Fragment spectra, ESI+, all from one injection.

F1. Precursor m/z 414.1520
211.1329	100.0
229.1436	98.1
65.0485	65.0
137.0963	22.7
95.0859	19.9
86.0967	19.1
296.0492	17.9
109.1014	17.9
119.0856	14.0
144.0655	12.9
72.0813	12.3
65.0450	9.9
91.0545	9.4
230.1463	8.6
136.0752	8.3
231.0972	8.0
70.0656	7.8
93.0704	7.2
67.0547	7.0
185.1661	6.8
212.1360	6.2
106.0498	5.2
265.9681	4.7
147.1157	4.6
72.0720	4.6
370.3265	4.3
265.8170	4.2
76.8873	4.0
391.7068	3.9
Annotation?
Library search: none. Formula: undetermined. Small ions: 144.0655 C6H10NO3+, 137.0963 C9H13O+, 119.0856 C9H11+, 109.1014 C8H13+, 106.0498 C3H8NO3+, 95.0859 C7H11+, 93.0704 C7H9+, 91.0545 C7H7+, 86.0967 C5H12N+, 72.0813 C4H10N+, 70.0656 C4H8N+, 67.0547 C5H7+. RT 723 s.

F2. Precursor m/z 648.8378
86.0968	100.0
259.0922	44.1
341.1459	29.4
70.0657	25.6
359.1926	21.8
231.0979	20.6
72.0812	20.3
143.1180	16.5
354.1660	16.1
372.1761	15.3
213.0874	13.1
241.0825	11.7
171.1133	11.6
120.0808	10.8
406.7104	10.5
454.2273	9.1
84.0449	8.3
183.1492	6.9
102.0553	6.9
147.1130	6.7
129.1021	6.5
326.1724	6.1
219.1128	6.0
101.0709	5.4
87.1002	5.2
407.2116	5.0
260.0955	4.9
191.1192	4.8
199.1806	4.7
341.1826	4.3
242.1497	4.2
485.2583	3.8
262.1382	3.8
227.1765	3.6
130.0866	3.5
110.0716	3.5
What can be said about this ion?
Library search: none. Formula: undetermined. Small ions: 171.1133 C8H15N2O2+, 147.1130 C6H15N2O2+, 143.1180 C7H15N2O+, 120.0808 C8H10N+, 102.0553 C4H8NO2+, 101.0709 C4H9N2O+, 86.0968 C5H12N+, 84.0449 C4H6NO+, 72.0812 C4H10N+, 70.0657 C4H8N+. RT 716 s.

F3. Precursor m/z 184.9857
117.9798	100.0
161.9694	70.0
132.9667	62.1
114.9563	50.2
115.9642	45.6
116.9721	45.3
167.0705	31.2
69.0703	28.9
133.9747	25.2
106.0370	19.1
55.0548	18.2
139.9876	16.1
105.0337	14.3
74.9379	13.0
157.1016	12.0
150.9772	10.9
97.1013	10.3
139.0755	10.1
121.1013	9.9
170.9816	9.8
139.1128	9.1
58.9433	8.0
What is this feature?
Reads as inorganic or metal-containing ion. RT 723 s.

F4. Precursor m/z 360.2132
201.1234	100.0 "C9H17N2O3+"
229.1184	26.1 "C10H17N2O4+"
86.0968	24.8 "C5H12N+"
132.1021	7.4 "C6H14NO2+"
183.1131	6.0 "C9H15N2O2+"
202.1273	5.2
245.1866	3.0
Best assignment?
Tentatively Asp-Leu-Ile, CCC(C)C(NC(=O)C(CC(C)C)NC(=O)C(N)CC(=O)O)C(=O)O or a related isomer (C16H29N3O6, [M+H]+). Class: Polypeptides. RT 715 s.
Possible structures for C16H29N3O6 [M+H]+ (probability): Asp-Ile-Ile, CCC(C)C(NC(=O)C(NC(=O)C(N)CC(=O)O)C(C)CC)C(=O)O, p=0.11 | Asp-Leu-Ile, CCC(C)C(NC(=O)C(CC(C)C)NC(=O)C(N)CC(=O)O)C(=O)O, p=0.08 | Asp-Leu-Leu, CC(C)CC(NC(=O)C(CC(C)C)NC(=O)C(N)CC(=O)O)C(=O)O, p=0.07 | Asp-Ile-Leu, CCC(C)C(NC(=O)C(N)CC(=O)O)C(=O)NC(CC(C)C)C(=O)O, p=0.07 | not listed, p=0.67

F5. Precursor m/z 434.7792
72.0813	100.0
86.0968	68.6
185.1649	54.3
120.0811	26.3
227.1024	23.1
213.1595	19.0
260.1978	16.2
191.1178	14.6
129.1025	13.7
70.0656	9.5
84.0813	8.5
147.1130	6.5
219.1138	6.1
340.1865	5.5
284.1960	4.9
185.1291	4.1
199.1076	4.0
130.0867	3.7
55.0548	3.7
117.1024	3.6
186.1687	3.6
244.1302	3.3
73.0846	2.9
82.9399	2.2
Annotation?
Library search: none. Formula: undetermined. Small ions: 147.1130 C6H15N2O2+, 129.1025 C6H13N2O+, 120.0811 C8H10N+, 86.0968 C5H12N+, 84.0813 C5H10N+, 72.0813 C4H10N+, 70.0656 C4H8N+. RT 717 s.

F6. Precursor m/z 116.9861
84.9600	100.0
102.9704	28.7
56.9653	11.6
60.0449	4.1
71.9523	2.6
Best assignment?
Reads as inorganic or metal-containing ion. RT 722 s.

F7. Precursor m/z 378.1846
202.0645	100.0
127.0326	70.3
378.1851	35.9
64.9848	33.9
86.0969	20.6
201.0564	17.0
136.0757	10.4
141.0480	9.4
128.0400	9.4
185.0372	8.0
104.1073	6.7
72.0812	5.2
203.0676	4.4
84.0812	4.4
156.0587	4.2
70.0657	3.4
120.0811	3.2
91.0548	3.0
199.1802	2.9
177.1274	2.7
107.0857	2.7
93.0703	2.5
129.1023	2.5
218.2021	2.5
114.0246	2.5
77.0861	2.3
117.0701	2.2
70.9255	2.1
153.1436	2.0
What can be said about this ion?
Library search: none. Formula: undetermined. Small ions: 136.0757 C8H10NO+, 104.1073 C5H14NO+, 86.0969 C5H12N+, 72.0812 C4H10N+. RT 713 s.

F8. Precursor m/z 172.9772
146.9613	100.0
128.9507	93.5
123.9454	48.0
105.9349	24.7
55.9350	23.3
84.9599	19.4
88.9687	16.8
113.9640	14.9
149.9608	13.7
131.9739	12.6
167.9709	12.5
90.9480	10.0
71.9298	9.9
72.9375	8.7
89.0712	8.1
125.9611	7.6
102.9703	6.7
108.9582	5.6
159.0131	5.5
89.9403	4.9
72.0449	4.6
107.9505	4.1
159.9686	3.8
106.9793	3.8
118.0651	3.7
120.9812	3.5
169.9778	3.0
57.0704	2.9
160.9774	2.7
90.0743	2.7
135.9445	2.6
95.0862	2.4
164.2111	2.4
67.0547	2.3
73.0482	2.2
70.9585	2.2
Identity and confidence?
Reads as inorganic or metal-containing ion. RT 715 s.

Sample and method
Organism or sample type: Pavona decussata
Acquired on: ThermoTM Q-ExactiveTM mass spectrometer
Preparation in this study: Coral metabolite extracts analysed by UPLC coupled to quadrupole-Orbitrap mass spectrometry (Q Exactive).
Material: coral
Project: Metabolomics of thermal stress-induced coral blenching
